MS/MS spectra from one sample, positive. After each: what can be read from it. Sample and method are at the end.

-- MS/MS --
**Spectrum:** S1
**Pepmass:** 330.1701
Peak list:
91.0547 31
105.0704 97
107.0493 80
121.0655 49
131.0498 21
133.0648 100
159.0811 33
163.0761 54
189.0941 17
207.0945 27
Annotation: [M+NH4]+ of C19H20O4; a weak lead is c1cc(OCC2CO2)ccc1Cc1ccc(OCC2CO2)cc1 or something close to it. Likely class: Benzene and substituted derivatives. (p = 0.55). It comes off at 433 s.
Structure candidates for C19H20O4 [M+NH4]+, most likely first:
c1cc(OCC2CO2)ccc1Cc1ccc(OCC2CO2)cc1: 0.30
c1ccc(OCC2CO2)c(Cc2ccccc2OCC2CO2)c1: 0.12
c1ccc(OCC2CO2)c(Cc2ccc(OCC3CO3)cc2)c1: 0.07
something else: 0.51
Peak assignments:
m/z 91.0547 C7H7+
m/z 105.0704 C8H9+
m/z 107.0493 C7H7O+
m/z 121.0655 C8H9O+
m/z 131.0498 C9H7O+ (C10H17NO3 lost)
m/z 133.0648 C9H9O+ (C10H15NO3 lost)
m/z 159.0811 C11H11O+ (C8H13NO3 lost)
m/z 163.0761 C10H11O2+ (C9H13NO2 lost)

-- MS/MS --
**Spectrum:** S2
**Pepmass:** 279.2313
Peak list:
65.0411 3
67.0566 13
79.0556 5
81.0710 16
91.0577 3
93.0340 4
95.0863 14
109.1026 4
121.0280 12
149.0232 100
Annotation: Ion formula probably C18H31O2+. Much of the strong signal is not assigned to this ion. It comes off at 433 s.

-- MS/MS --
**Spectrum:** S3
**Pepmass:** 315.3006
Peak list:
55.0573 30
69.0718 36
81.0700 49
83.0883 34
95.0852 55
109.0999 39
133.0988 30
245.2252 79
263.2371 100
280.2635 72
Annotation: Precursor loses H2O + NH3 to 280.2635. Low-mass fragments fit 81.0700 C6H9+. It comes off at 425 s.

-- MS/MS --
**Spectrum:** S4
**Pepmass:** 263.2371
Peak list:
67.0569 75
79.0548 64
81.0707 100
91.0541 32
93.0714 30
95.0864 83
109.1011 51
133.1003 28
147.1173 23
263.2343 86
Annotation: Low-mass fragments fit 147.1173 C11H15+, 95.0864 C7H11+, 93.0714 C7H9+, 81.0707 C6H9+, 79.0548 C6H7+. It comes off at 426 s.

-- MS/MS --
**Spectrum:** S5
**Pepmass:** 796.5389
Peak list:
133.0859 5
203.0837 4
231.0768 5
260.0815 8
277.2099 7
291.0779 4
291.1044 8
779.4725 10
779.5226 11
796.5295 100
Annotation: No annotation. It comes off at 421 s.

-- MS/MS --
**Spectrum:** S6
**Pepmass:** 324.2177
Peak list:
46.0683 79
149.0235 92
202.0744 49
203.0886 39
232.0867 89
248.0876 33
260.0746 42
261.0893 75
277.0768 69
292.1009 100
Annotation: Ion formula probably C18H30NO4+. Much of the strong signal is not assigned to this ion. It comes off at 422 s.

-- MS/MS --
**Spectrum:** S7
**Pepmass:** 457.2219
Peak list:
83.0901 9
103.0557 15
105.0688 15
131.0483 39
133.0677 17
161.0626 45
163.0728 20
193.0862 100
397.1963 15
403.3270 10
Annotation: Ion formula probably C26H33O7+. A better scan would help confirm this. (p = 0.74). It comes off at 430 s.
Peak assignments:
m/z 103.0557 C8H7+
m/z 105.0688 C8H9+
m/z 131.0483 C9H7O+
m/z 193.0862 C11H13O3+

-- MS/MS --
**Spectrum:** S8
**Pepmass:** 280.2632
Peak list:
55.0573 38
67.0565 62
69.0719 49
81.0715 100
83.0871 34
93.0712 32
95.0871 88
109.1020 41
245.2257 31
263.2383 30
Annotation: Composition C18H34NO+; not identified further. Likely class: Fatty Acyls. (p = 1.00). It comes off at 426 s.
Peak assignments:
m/z 81.0715 C6H9+ (C12H25NO lost)
m/z 83.0871 C6H11+ (C12H23NO lost)
m/z 93.0712 C7H9+ (C11H25NO lost)
m/z 95.0871 C7H11+ (C11H23NO lost)
m/z 109.1020 C8H13+ (C10H21NO lost)
m/z 245.2257 C18H29+ (H2O + NH3 lost)
m/z 263.2383 C18H31O+ (NH3 lost)

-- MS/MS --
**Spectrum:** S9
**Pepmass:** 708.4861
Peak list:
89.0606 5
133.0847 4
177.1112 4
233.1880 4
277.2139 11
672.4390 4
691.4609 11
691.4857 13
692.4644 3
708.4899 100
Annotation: Precursor loses NH3 to 691.4609. Low-mass fragments fit 89.0606 C4H9O2+. It comes off at 424 s.

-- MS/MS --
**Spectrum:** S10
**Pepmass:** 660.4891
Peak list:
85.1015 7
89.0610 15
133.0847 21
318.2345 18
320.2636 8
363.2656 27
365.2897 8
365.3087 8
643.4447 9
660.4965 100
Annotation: Ion formula probably C32H70NO12+. (p = 0.53). It comes off at 425 s.
Structure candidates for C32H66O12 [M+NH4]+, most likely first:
CCCCCCCCCCOCCOCCOCCOCCOCCOCCOCCOCCOCCOCCOCCO: 0.17
something else: 0.83
Peak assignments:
m/z 85.1015 C6H13+
m/z 89.0610 C4H9O2+
m/z 133.0847 C6H13O3+
m/z 363.2656 C26H35O+
m/z 365.2897 C19H41O6+
m/z 660.4965 precursor

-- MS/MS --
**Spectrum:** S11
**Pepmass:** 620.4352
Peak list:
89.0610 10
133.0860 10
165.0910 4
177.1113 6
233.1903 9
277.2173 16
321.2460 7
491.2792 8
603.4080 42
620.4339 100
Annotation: [M+NH4]+ of C32H58O10; a weak lead is Igepal CA, CC(C)(C)CC(C)(C)c1ccc(OCCOCCOCCOCCOCCOCCOCCOCCOCCO)cc1 or something close to it. Likely class: Benzene and substituted derivatives. (p = 0.52). It comes off at 428 s.
Structure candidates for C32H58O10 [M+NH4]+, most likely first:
Igepal CA, CC(C)(C)CC(C)(C)c1ccc(OCCOCCOCCOCCOCCOCCOCCOCCOCCO)cc1: 0.41
CCCCCCCCc1ccc(OCCOCCOCCOCCOCCOCCOCCOCCOCCO)cc1: 0.08
something else: 0.51
Peak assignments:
m/z 89.0610 C4H9O2+
m/z 133.0860 C6H13O3+
m/z 165.0910 C10H13O2+
m/z 177.1113 C8H17O4+
m/z 233.1903 C16H25O+
m/z 277.2173 C18H29O2+
m/z 603.4080 C32H59O10+ (NH3 lost)
m/z 620.4339 precursor

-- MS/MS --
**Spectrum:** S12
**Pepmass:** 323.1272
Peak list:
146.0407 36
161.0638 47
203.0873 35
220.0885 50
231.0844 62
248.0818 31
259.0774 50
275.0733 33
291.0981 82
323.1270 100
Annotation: Ion formula probably C20H19O4+. May be an in-source fragment. It comes off at 422 s.

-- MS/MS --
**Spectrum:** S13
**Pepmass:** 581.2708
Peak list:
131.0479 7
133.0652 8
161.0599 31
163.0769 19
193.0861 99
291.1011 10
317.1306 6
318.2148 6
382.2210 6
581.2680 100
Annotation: Tentatively COc1cc(C(OC)C(COC(=O)CC(C)C)Oc2ccc(C=CCOC(=O)CC(C)C)cc2OC)ccc1O (C31H42O9, [M+Na]+). Likely class: Phenols. (p = 0.52). It comes off at 425 s.
Structure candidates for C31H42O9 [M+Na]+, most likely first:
COc1cc(C(OC)C(COC(=O)CC(C)C)Oc2ccc(C=CCOC(=O)CC(C)C)cc2OC)ccc1O: 0.52
something else: 0.48
Peak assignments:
m/z 133.0652 C9H9O+
m/z 161.0599 C10H9O2+
m/z 163.0769 C10H11O2+
m/z 193.0861 C11H13O3+
m/z 581.2680 precursor

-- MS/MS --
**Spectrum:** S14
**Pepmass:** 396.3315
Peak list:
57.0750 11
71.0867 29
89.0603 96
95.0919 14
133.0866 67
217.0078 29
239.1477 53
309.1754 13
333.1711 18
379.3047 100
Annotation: [M+NH4]+ of C20H42O6; a weak lead is 2-[2-[2-[2-(2-decoxyethoxy)ethoxy]ethoxy]ethoxy]ethanol, CCCCCCCCCCOCCOCCOCCOCCOCCO or something close to it. Likely class: Organooxygen compounds. (p = 0.53). It comes off at 432 s.
Structure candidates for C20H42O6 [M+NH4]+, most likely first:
2-[2-[2-[2-(2-decoxyethoxy)ethoxy]ethoxy]ethoxy]ethanol, CCCCCCCCCCOCCOCCOCCOCCOCCO: 0.53
CCCCC(C)CCCCOCCOCCOCCOCCOCCO: 0.06
CCCCCC(CCC)COCCOCCOCCOCCOCCO: 0.04
something else: 0.37
Peak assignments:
m/z 71.0867 C5H11+
m/z 89.0603 C4H9O2+
m/z 133.0866 C6H13O3+
m/z 239.1477 C10H23O6+ (C10H23N lost)
m/z 379.3047 C20H43O6+ (NH3 lost)

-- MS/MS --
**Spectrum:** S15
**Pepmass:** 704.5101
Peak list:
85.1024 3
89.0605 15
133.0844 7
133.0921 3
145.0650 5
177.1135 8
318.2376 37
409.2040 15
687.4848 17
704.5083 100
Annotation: Precursor loses NH3 to 687.4848. Low-mass fragments fit 89.0605 C4H9O2+, 85.1024 C6H13+. It comes off at 423 s.

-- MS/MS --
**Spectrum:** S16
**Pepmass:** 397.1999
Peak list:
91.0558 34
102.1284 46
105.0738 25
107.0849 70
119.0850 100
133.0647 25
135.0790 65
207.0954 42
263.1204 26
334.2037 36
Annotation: Ion formula probably C24H29O5+. A better scan would help confirm this. It comes off at 421 s.

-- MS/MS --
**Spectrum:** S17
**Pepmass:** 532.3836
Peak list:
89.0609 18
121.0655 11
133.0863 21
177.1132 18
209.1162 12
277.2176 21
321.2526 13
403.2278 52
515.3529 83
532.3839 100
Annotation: Composition C28H54NO8+; not identified further. It comes off at 432 s.

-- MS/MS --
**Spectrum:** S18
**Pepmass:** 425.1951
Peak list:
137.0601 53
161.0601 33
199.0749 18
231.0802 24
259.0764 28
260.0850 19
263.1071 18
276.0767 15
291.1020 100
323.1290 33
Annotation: Likely formula C25H28O6 ([M+H]+, ion C25H29O6+). Likely class: 2-arylbenzofuran flavonoids. (p = 0.75). It comes off at 422 s.
Structure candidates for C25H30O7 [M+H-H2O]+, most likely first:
COc1cc(C2Oc3c(OC)cc(C=CCO)cc3C2COC(=O)CC(C)C)ccc1O (in silico): 0.11
something else: 0.89
Peak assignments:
m/z 137.0601 C8H9O2+
m/z 161.0601 C10H9O2+
m/z 199.0749 C13H11O2+
m/z 231.0802 C17H11O+ (C8H18O5 lost)
m/z 263.1071 C18H15O2+ (C7H14O4 lost)
m/z 291.1020 C19H15O3+ (C6H14O3 lost)
m/z 323.1290 C20H19O4+ (C5H10O2 lost)

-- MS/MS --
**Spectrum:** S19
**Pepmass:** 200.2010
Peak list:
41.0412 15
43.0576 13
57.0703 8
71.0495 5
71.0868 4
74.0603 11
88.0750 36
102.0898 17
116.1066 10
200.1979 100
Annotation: Low-mass fragments fit 88.0750 C4H10NO+, 74.0603 C3H8NO+, 71.0868 C5H11+, 57.0703 C4H9+. It comes off at 425 s.

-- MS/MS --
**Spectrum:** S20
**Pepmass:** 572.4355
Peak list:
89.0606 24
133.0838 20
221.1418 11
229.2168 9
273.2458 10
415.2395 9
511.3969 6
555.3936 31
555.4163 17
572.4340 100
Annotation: Ion formula probably C28H62NO10+. A better scan would help confirm this. (p = 0.67). It comes off at 429 s.
Peak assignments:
m/z 89.0606 C4H9O2+
m/z 229.2168 C14H29O2+
m/z 555.4163 C28H59O10+ (NH3 lost)
m/z 572.4340 precursor

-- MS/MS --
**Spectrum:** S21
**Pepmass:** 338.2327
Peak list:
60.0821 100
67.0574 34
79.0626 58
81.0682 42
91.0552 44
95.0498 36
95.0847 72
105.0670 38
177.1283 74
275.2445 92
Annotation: Low-mass fragments fit 91.0552 C7H7+, 60.0821 C3H10N+. It comes off at 422 s.

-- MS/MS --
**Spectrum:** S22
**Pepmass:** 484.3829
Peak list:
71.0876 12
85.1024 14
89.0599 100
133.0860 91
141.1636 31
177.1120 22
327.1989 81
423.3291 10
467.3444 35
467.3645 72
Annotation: Low-mass fragments fit 141.1636 C10H21+, 89.0599 C4H9O2+, 85.1024 C6H13+. It comes off at 427 s.

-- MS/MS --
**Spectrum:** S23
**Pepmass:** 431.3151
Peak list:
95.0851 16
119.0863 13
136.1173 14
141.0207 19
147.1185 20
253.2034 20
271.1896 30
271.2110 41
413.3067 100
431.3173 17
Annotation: Ion formula probably C27H43O4+. (p = 0.73). It comes off at 421 s.
Peak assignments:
m/z 95.0851 C7H11+
m/z 119.0863 C9H11+
m/z 147.1185 C11H15+
m/z 271.1896 C15H27O4+ (C12H16 lost)
m/z 413.3067 C27H41O3+ (H2O lost)
m/z 431.3173 precursor

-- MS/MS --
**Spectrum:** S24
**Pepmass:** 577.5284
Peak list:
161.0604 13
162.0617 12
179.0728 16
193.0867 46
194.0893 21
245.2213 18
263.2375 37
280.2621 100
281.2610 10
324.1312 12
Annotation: Tentative formulas, best first: C36H69N2O3+ (score 0.22, explains 56%). It comes off at 426 s.

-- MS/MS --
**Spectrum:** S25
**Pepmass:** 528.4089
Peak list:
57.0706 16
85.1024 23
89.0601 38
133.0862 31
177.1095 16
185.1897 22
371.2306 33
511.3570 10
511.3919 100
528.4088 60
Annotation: Composition C26H58NO9+; not identified further. Likely class: Organooxygen compounds. (p = 0.98). It comes off at 430 s.
Peak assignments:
m/z 57.0706 C4H9+
m/z 85.1024 C6H13+
m/z 89.0601 C4H9O2+
m/z 133.0862 C6H13O3+
m/z 185.1897 C12H25O+
m/z 371.2306 C16H35O9+ (C10H23N lost)
m/z 528.4088 precursor

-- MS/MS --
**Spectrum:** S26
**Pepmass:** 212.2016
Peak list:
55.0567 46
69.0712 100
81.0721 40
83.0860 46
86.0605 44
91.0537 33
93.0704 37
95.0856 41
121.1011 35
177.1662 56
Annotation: Composition C13H26NO+; not identified further. A better scan would help confirm this. It comes off at 420 s.

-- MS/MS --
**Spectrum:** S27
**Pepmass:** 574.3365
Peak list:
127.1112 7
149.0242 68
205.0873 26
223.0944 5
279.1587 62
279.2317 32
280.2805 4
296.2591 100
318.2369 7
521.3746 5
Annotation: [2M+NH4]+ of C16H22O4; a weak lead is Dibutyl phthalate, CCCCOC(=O)c1ccccc1C(=O)OCCCC or something close to it. Likely class: Benzene and substituted derivatives. Another ion of the same compound would help confirm this. (p = 0.63). It comes off at 420 s.
Peak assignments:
m/z 127.1112 C8H15O+
m/z 149.0242 C8H5O3+
m/z 205.0873 C12H13O3+
m/z 279.1587 C16H23O4+
m/z 279.2317 C18H31O2+
m/z 296.2591 C18H34NO2+

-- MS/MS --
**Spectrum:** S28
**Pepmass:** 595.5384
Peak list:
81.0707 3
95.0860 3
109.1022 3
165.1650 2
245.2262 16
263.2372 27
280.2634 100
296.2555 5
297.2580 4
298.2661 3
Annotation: Ion formula probably C36H71N2O4+. (p = 0.65). It comes off at 426 s.
Peak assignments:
m/z 245.2262 C18H29+
m/z 263.2372 C18H31O+
m/z 280.2634 C18H34NO+

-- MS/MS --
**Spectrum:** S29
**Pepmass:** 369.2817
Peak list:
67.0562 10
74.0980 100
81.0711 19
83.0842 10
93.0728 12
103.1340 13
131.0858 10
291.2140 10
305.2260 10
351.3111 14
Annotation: Ion formula probably C25H37O2+. A better scan would help confirm this. Much of the strong signal is not assigned to this ion. It comes off at 420 s.

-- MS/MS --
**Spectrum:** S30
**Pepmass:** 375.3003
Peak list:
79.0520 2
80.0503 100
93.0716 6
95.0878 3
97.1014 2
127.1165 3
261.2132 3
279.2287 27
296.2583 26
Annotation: Low-mass fragments fit 93.0716 C7H9+, 80.0503 C5H6N+. Tentative formulas, best first: C23H39N2O2+ (score 0.47, explains 50%). It comes off at 421 s.

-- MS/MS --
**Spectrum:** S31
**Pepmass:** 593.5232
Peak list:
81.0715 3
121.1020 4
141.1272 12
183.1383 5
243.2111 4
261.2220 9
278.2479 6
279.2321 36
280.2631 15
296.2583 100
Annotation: Tentative formulas, best first: C36H69N2O4+ (score 0.30, explains 94%). It comes off at 426 s.

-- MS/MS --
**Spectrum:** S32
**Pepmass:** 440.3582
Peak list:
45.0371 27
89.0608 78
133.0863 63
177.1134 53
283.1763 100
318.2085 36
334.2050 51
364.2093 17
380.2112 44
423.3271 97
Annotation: Ion formula probably C22H50NO7+. A better scan would help confirm this. It comes off at 429 s.

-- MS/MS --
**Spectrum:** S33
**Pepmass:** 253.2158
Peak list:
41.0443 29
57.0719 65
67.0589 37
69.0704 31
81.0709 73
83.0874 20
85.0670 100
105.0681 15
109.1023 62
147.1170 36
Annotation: Ion formula probably C16H29O2+. Much of the strong signal is not assigned to this ion. It comes off at 424 s.

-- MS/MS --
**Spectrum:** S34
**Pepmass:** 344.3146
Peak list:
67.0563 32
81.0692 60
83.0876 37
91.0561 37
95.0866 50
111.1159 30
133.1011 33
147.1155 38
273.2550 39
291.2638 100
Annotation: Ion formula probably C20H42NO3+. A better scan would help confirm this. It comes off at 424 s.

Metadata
Source given for the study: unidentified soil organisms
Acquired on: TripleTOF 5600
Study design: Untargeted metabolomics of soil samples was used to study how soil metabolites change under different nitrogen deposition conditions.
Method: positive mode, TripleTOF 5600
Material: soil
Title: Nitrogen deposition soil samples
Tags: untargeted soil metabolomics
